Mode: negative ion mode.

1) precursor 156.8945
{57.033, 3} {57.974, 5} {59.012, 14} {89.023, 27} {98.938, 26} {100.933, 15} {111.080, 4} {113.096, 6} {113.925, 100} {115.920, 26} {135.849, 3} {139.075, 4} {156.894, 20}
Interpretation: No confident match or formula. The spectrum may be mixed. RT 15.2 min. CE 24.

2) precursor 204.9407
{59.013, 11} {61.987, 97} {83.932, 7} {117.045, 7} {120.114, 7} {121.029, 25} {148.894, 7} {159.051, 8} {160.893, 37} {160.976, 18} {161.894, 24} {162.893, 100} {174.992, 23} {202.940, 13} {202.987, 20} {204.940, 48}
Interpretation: Likely inorganic or metal-containing ion. RT 15.1 min. CE 24.

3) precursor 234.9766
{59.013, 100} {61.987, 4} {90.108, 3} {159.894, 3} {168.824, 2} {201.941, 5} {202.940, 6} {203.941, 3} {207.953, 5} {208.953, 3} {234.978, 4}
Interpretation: Tentative formulas, best first: C6H4ClN2O6- 0.76. RT 15.1 min. CE 24.

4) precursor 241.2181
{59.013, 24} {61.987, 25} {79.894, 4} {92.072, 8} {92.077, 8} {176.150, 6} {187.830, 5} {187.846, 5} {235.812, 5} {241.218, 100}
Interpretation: No annotation. RT 15.2 min. CE 24.

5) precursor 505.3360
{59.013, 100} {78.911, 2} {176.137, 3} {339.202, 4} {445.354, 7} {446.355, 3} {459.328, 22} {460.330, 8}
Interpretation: Tentative formulas, best first: C27H45N4O5- 0.10. The spectrum may be mixed. RT 15.2 min. CE 24.

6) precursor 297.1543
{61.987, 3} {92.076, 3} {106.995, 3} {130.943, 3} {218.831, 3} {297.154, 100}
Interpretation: Composition C16H25O3S-; not identified further. A better scan would help confirm this. RT 15.2 min. CE 24.

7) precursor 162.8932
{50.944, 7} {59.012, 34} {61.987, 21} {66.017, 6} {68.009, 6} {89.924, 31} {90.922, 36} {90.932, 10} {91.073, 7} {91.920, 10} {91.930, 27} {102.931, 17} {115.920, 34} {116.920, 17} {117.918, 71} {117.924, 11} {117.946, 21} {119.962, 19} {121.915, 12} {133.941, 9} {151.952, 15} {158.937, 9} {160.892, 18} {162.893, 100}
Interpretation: Likely inorganic or metal-containing ion. RT 15.2 min. CE 24.

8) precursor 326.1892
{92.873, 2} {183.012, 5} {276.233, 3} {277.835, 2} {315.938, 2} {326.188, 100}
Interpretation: Best ion formula, uncertain: C18H29O3S-. What was isolated is the M+1 isotope of that ion. RT 15.1 min. CE 24.

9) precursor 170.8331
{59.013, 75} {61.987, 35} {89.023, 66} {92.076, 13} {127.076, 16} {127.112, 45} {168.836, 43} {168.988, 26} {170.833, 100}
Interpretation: Unknown. The spectrum may be mixed. RT 15.1 min. CE 24.

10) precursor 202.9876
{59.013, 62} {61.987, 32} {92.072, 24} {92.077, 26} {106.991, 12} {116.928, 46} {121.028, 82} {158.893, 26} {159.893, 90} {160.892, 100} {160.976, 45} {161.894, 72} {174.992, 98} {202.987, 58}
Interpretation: Likely inorganic or metal-containing ion. A better scan would help confirm this. RT 15.1 min. CE 24.

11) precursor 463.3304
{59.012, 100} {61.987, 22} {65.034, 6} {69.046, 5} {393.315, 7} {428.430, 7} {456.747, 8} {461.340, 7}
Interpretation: Not annotated. RT 15.2 min. CE 24.

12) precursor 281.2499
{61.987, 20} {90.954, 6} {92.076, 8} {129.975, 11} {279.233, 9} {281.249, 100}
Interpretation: Best ion formula, uncertain: C18H33O2-. A better scan would help confirm this. RT 15.2 min. CE 24.

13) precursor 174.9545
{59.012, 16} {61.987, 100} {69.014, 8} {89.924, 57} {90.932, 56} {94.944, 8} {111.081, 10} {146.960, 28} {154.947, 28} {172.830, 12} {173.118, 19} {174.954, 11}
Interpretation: Likely inorganic or metal-containing ion. RT 15.1 min. CE 24.

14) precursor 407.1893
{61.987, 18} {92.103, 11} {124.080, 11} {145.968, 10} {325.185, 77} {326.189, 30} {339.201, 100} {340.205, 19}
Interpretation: Tentative formulas, best first: C22H31O5S- 0.55. RT 15.1 min. CE 24.

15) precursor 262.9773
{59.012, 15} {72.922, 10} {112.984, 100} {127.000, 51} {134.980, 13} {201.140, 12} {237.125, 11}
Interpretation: Likely inorganic or metal-containing ion. A better scan would help confirm this. RT 15.2 min. CE 24.

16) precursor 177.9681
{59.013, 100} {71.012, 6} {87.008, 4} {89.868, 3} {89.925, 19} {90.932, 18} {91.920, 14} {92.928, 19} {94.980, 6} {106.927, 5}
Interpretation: Likely inorganic or metal-containing ion. RT 15.2 min. CE 24.

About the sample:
Organism or sample type: Homo sapiens
Instrument: Thermo Q Exactive Orbitrap
Strain: K562
Genotype: IFITM3 overexpression
Material: cultured cells
Run details: group: K562 Oe-IFITM3; chromatography: Reversed phase; ACQUITY UPLC HSS T3 (150 x 2.1mm,1.8um)
Study: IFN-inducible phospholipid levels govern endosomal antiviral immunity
